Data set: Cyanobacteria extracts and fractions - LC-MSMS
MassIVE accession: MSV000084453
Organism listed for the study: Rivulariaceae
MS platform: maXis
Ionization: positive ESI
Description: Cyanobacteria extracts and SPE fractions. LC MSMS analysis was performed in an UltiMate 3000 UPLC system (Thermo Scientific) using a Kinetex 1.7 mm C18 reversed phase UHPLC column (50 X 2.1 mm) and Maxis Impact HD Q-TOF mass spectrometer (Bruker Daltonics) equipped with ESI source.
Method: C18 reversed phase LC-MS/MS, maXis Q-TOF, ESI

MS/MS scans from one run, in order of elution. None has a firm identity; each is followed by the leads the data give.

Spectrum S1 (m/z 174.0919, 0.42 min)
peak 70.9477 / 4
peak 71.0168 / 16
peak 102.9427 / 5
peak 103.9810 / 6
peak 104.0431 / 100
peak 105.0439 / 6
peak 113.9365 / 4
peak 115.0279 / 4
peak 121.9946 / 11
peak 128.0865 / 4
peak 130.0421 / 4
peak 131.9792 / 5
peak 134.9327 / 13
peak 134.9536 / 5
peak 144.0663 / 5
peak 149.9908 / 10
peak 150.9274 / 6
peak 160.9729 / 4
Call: Tentative composition C11H12NO+. Some main peaks are unassigned, so the spectrum may be mixed.

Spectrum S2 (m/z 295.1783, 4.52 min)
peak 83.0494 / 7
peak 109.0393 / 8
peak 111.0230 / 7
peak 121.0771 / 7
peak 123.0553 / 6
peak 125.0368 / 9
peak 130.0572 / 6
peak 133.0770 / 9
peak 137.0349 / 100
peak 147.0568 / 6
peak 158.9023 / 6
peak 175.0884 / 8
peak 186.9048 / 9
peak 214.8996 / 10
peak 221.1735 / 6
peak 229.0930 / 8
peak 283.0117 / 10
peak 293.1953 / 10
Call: Candidate ion formulas, none certain: C14H23N4O3+ 0.09.

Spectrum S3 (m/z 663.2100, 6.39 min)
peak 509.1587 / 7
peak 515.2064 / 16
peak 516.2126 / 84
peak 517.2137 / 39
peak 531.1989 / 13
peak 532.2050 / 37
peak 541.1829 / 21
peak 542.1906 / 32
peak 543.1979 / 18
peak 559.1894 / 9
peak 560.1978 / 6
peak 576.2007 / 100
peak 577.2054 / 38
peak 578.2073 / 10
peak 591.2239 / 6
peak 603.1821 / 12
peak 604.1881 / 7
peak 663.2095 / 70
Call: Neutral losses: C2H4O2 to 603.1821. Candidate ion formulas, none certain: C28H40O16P+ 0.19.

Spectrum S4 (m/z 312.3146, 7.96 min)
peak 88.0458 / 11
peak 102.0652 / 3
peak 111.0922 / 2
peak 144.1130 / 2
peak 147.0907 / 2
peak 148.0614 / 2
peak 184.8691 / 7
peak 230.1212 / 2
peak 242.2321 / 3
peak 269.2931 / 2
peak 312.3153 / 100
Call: Not annotated.
